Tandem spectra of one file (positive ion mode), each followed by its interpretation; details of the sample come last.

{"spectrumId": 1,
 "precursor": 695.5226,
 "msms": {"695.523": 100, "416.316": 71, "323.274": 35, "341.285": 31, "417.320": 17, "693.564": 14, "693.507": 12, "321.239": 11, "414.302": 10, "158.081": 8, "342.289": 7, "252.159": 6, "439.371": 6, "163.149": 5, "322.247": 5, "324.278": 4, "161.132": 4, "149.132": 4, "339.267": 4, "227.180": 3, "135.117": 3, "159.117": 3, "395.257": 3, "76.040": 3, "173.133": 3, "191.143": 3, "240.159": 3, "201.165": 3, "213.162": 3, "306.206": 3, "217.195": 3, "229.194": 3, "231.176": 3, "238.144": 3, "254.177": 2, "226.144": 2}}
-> Tentative composition C42H72NaO6+. A better scan would help confirm this. It comes off at 496 s.

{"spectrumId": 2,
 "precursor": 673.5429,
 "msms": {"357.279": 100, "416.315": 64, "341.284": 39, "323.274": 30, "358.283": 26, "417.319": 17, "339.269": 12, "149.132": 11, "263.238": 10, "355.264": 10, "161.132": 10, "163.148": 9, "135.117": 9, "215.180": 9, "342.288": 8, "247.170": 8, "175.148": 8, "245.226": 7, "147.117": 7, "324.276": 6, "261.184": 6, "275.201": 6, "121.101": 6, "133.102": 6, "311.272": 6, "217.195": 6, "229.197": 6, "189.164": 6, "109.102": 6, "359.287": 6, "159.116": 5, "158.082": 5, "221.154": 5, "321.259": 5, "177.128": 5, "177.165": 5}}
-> [M+H]+ of C42H72O6; a weak lead is CCCCCCCCC=CCCCCCCCC(=O)OC1CCC2(C)C(C1)CC(O)C1C2CC(O)C2(C)C(C(C)CCC(=O)O)CCC12 or something close to it. Likely class: Steroids and steroid derivatives. A better scan would help confirm this. It comes off at 497 s.
Annotated peaks: 357.279 C24H37O2+; 355.264 C24H35O2+; 341.284 C24H37O+; 339.269 C24H35O+; 323.274 C24H35+; 321.259 C24H33+; 275.201 C18H27O2+; 263.238 C18H31O+; 247.170 C16H23O2+; 245.226 C18H29+; 221.154 C14H21O2+; 217.195 C16H25+; 215.180 C16H23+; 189.164 C14H21+; 177.165 C13H21+; 177.128 C12H17O+; 175.148 C13H19+; 163.148 C12H19+; 161.132 C12H17+; 159.116 C12H15+; 149.132 C11H17+; 147.117 C11H15+; 135.117 C10H15+; 133.102 C10H13+; 121.101 C9H13+; 109.102 C8H13+

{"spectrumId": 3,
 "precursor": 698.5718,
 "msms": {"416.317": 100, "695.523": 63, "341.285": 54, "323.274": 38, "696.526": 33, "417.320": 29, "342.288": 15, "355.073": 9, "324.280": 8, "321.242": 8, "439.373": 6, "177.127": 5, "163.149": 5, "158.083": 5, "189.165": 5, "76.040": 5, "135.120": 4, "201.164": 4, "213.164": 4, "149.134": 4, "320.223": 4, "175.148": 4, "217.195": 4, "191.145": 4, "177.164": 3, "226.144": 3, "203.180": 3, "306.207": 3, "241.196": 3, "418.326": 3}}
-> [M+H]+ of C44H75NO5; a weak lead is CCCCCCCCC=CCCCCCCCC(=O)OC1CCC2(C)C(CCC3C2CCC2(C)C(C(C)CCC(=O)NCC(=O)O)CCC32)C1 or something close to it. It comes off at 497 s.
Structure candidates for C44H75NO5 [M+H]+, most likely first: 0.62 CCCCCCCCC=CCCCCCCCC(=O)OC1CCC2(C)C(CCC3C2CCC2(C)C(C(C)CCC(=O)NCC(=O)O)CCC32)C1; 0.38 other
Annotated peaks: 416.317 C26H42NO3+; 341.285 C24H37O+; 323.274 C24H35+; 321.242 C20H33O3+; 213.164 C16H21+; 201.164 C15H21+; 189.165 C14H21+; 177.127 C12H17O+; 163.149 C12H19+; 76.040 C2H6NO2+

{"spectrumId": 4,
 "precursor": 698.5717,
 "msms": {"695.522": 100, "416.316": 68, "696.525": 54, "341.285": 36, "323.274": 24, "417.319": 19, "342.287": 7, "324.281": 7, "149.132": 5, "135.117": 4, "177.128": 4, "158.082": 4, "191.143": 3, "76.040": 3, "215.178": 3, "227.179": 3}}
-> Tentative composition C44H76NO5+. A better scan would help confirm this. Some main peaks are unassigned, so the spectrum may be mixed. It comes off at 498 s.

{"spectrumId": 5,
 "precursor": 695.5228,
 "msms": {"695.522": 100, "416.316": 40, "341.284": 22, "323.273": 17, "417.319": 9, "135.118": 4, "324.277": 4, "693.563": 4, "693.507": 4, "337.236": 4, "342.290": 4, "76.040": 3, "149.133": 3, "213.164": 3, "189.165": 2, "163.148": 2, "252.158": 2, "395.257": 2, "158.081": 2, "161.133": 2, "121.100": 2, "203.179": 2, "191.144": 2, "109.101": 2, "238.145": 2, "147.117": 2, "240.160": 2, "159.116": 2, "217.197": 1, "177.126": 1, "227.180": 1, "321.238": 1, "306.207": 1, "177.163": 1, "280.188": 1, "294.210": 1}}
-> Tentative composition C42H72NaO6+. This ion alone may not settle the call. It comes off at 500 s.

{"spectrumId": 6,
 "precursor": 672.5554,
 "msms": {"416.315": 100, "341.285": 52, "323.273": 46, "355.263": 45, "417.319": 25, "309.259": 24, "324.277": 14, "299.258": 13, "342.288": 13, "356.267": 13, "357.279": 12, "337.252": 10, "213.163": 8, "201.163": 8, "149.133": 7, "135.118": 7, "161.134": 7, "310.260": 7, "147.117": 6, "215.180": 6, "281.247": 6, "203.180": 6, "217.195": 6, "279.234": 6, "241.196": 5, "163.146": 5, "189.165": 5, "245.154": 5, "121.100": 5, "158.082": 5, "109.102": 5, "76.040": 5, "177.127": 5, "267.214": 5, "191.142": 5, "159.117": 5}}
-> [M+H]+ of C42H73NO5; a weak lead is CCCCCCCCCCCCCCCC(=O)OC1CCC2(C)C(CCC3C2CCC2(C)C(C(C)CCC(=O)NCC(=O)O)CCC32)C1 or something close to it. It comes off at 503 s.
Structure candidates for C42H73NO5 [M+H]+, most likely first: 0.63 CCCCCCCCCCCCCCCC(=O)OC1CCC2(C)C(CCC3C2CCC2(C)C(C(C)CCC(=O)NCC(=O)O)CCC32)C1; 0.03 CCCCCCCCCCCCCCCC(=O)OC1CC2C(CCC3CCCCC32C)C2CCC(C(C)CCC(=O)NCC(=O)O)C12C (in silico); 0.34 other
Annotated peaks: 416.315 C26H42NO3+; 357.279 C24H37O2+; 355.263 C24H35O2+; 341.285 C24H37O+; 323.273 C24H35+; 309.259 C23H33+; 299.258 C18H35O3+; 281.247 C18H33O2+; 245.154 C16H21O2+; 241.196 C18H25+; 217.195 C16H25+; 215.180 C16H23+; 203.180 C15H23+; 201.163 C15H21+; 189.165 C14H21+; 177.127 C12H17O+; 159.117 C12H15+; 158.082 C7H12NO3+; 149.133 C11H17+; 147.117 C11H15+; 135.118 C10H15+; 109.102 C8H13+; 76.040 C2H6NO2+

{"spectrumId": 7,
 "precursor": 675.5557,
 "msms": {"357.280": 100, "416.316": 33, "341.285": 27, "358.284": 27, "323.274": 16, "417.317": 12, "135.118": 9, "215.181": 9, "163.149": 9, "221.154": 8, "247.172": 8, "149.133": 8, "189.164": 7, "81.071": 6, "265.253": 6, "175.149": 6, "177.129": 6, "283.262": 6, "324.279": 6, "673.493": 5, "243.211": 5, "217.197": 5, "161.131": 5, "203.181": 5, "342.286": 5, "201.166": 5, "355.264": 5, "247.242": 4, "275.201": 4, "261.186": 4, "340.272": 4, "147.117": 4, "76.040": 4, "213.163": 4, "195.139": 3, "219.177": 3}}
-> Ion C42H75O6+, likely [M+H]+ of C42H74O6; structure open. Likely class: Steroids and steroid derivatives. A better scan would help confirm this. It comes off at 506 s.
Structure candidates for C42H74O6 [M+H]+, most likely first: 0.07 CCCCCCC(O)CCCCCCCCCCC(=O)OC1CCC2(C)C(CCC3C2CC(O)C2(C)C(C(C)CCC(=O)O)CCC32)C1 (in silico); 0.05 CCCCCCC(O)CCCCCCCCCCC(=O)OC1CCC2(C)C(C1)CC(O)C1C2CCC2(C)C(C(C)CCC(=O)O)CCC12 (in silico); 0.88 other
Annotated peaks: 357.280 C24H37O2+; 355.264 C24H35O2+; 341.285 C24H37O+; 323.274 C24H35+; 275.201 C18H27O2+; 265.253 C18H33O+; 261.186 C17H25O2+; 247.242 C18H31+; 243.211 C18H27+; 221.154 C14H21O2+; 215.181 C16H23+; 189.164 C14H21+; 175.149 C13H19+; 163.149 C12H19+; 149.133 C11H17+; 135.118 C10H15+

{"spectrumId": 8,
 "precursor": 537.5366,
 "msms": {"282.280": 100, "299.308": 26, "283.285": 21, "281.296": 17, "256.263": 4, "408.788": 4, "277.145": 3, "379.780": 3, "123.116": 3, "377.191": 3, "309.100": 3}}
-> [M+H]+ of C34H68N2O2; a weak lead is N-[2-(hexadecanoylamino)ethyl]hexadecanamide, CCCCCCCCCCCCCCCC(=O)NCCNC(=O)CCCCCCCCCCCCCCC or something close to it. Likely class: Fatty Acyls. A better scan would help confirm this. It comes off at 513 s.
Structure candidates for C34H68N2O2 [M+H]+, most likely first: 0.67 N-[2-(hexadecanoylamino)ethyl]hexadecanamide, CCCCCCCCCCCCCCCC(=O)NCCNC(=O)CCCCCCCCCCCCCCC; 0.33 other
Annotated peaks: 282.280 C18H36NO+; 281.296 C18H37N2+; 256.263 C16H34NO+

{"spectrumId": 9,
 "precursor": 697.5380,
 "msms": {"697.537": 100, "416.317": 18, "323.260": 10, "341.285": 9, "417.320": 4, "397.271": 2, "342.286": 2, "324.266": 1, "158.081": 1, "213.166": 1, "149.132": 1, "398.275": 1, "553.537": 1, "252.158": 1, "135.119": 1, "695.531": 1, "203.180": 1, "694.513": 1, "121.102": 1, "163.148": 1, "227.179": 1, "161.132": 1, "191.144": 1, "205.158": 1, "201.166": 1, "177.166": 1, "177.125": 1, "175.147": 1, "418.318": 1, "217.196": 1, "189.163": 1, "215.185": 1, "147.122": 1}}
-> Tentative composition C42H74NaO6+. A better scan would help confirm this. It comes off at 517 s.

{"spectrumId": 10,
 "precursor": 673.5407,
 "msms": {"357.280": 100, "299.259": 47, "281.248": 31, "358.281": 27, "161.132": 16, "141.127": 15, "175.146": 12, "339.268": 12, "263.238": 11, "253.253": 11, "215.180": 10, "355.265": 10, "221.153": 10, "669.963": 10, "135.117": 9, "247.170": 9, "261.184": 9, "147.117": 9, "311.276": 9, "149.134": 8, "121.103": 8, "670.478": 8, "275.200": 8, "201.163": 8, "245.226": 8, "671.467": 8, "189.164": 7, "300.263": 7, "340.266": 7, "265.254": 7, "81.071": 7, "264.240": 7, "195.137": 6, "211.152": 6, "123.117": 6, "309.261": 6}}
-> [M+H]+ of C42H72O6; a weak lead is CCCCCCCCC=CCCCCCCCC(=O)OC1CCC2(C)C(C1)CC(O)C1C2CC(O)C2(C)C(C(C)CCC(=O)O)CCC12 or something close to it. It comes off at 521 s.
Annotated peaks: 357.280 C24H37O2+; 355.265 C24H35O2+; 339.268 C24H35O+; 299.259 C18H35O3+; 281.248 C18H33O2+; 275.200 C18H27O2+; 263.238 C18H31O+; 253.253 C17H33O+; 247.170 C16H23O2+; 245.226 C18H29+; 221.153 C14H21O2+; 215.180 C16H23+; 189.164 C14H21+; 161.132 C12H17+; 147.117 C11H15+; 141.127 C9H17O+; 135.117 C10H15+; 123.117 C9H15+

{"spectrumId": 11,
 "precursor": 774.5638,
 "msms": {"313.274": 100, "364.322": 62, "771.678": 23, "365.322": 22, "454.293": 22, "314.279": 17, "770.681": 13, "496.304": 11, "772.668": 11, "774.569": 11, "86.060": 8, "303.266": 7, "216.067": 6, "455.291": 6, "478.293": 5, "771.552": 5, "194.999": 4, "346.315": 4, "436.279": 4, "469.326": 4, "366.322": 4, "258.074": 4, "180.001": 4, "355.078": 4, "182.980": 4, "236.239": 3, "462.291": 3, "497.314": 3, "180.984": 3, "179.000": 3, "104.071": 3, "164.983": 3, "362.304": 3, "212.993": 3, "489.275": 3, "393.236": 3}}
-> A weak lead: PS O-36:2, C42H80NO9P, [M+H]+. It comes off at 523 s.
Annotated peaks: 774.569 C42H81NO9P+ (precursor); 496.304 C23H47NO8P+; 478.293 C23H45NO7P+; 454.293 C21H45NO7P+; 364.322 C23H42NO2+; 313.274 C19H37O3+; 216.067 C12H10NO3+; 86.060 C4H8NO+

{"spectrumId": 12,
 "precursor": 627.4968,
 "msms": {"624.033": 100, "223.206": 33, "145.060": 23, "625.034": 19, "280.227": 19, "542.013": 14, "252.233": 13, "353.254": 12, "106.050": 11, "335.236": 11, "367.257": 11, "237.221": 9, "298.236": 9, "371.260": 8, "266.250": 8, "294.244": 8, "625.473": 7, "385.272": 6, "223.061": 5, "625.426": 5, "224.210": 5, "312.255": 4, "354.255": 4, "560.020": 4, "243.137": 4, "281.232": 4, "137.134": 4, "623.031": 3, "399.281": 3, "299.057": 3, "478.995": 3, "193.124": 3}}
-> Tentative composition C35H67N2O7+. A better scan would help confirm this. Some main peaks are unassigned, so the spectrum may be mixed. It comes off at 524 s.

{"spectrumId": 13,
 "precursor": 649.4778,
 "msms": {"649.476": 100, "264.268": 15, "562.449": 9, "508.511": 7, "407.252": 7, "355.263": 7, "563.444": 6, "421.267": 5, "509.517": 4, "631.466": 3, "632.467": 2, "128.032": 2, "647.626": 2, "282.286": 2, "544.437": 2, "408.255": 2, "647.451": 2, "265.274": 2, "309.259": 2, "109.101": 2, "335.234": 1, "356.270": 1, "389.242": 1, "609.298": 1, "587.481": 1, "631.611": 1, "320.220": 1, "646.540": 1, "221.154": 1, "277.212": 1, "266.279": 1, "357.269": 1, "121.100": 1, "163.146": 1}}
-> [M+Na]+ of C35H66N2O7; a weak lead is CCCCCCCCCCCC(CCCCCCCC(=O)NCC(=O)NC(CO)C(=O)O)OC(=O)CCCCCCCCC or something close to it. Likely class: Carboxylic acids and derivatives. This ion alone may not settle the call. It comes off at 525 s.
Annotated peaks: 649.476 C35H66N2NaO7+ (precursor); 631.466 C35H64N2NaO6+ (H2O lost); 563.444 C33H59N2O5+ (C2H7NaO2 lost); 562.449 C34H60NO5+ (CH6NNaO2 lost); 544.437 C34H58NO4+; 508.511 C33H66NO2+; 421.267 C21H38N2NaO5+; 407.252 C20H36N2NaO5+; 389.242 C20H34N2NaO4+; 355.263 C24H35O2+; 335.234 C19H31N2O3+; 320.220 C17H31NNaO3+; 309.259 C23H33+; 277.212 C13H29N2O4+; 264.268 C18H34N+; 221.154 C14H21O2+; 128.032 C3H7NNaO3+; 109.101 C8H13+

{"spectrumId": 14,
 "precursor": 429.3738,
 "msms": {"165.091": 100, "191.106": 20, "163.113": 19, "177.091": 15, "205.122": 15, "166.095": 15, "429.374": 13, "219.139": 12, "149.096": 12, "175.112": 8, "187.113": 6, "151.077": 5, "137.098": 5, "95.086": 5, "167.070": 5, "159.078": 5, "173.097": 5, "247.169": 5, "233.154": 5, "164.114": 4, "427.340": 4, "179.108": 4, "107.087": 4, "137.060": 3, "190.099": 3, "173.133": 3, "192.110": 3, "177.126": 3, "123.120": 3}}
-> Ion C29H49O2+, likely [M+H]+ of C29H48O2; structure open. Likely class: Prenol lipids. It comes off at 528 s.
Structure candidates for C29H48O2 [M+H]+, most likely first: 0.30 C=C(C)CCCC(C)CCCC(C)CCCC1(C)CCc2c(C)c(O)c(C)c(C)c2O1; 0.03 C=C(C)C(CCC(C)CCCC(C)C)CCC1(C)CCc2c(C)c(O)c(C)c(C)c2O1; 0.67 other
Annotated peaks: 429.374 C29H49O2+ (precursor); 247.169 C16H23O2+; 233.154 C15H21O2+; 219.139 C14H19O2+; 205.122 C13H17O2+; 191.106 C12H15O2+; 187.113 C13H15O+; 179.108 C11H15O2+; 177.091 C11H13O2+; 175.112 C12H15O+; 165.091 C10H13O2+; 163.113 C11H15O+; 149.096 C10H13O+; 95.086 C7H11+

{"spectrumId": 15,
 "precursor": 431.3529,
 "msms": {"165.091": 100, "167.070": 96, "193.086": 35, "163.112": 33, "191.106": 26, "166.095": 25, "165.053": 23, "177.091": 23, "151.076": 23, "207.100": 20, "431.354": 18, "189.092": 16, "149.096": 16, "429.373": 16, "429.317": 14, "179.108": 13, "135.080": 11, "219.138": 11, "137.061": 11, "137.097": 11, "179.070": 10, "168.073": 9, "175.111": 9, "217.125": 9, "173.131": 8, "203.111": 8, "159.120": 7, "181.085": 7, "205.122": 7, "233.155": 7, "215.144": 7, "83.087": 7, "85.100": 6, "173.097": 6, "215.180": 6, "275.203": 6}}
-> Tentative composition C28H47O3+. A better scan would help confirm this. It comes off at 532 s.
Structure candidates for C28H46O3 [M+H]+, most likely first: 0.07 CC1=C(C)C2=C(CCC(C)(CCCC(C)CCCC(C)CCCC(C)C)O2)C(=O)C1=O; 0.04 CC(=CCC1=C(O)C(C)=C(C)C(=O)C1=O)CCCC(C)CCCC(C)CCCC(C)C; 0.03 Cc1c(O)cc2c(c1C)OC(C)(CCCC(C)CCCC(C)CCCC(C)C)CC2=O; 0.86 other
Annotated peaks: 431.354 C28H47O3+ (precursor); 233.155 C15H21O2+; 219.138 C14H19O2+; 215.180 C16H23+; 215.144 C15H19O+; 205.122 C13H17O2+; 193.086 C11H13O3+; 191.106 C12H15O2+; 189.092 C12H13O2+; 179.108 C11H15O2+; 179.070 C10H11O3+; 177.091 C11H13O2+; 173.097 C12H13O+; 167.070 C9H11O3+; 165.091 C10H13O2+; 163.112 C11H15O+; 151.076 C9H11O2+; 149.096 C10H13O+; 137.097 C9H13O+
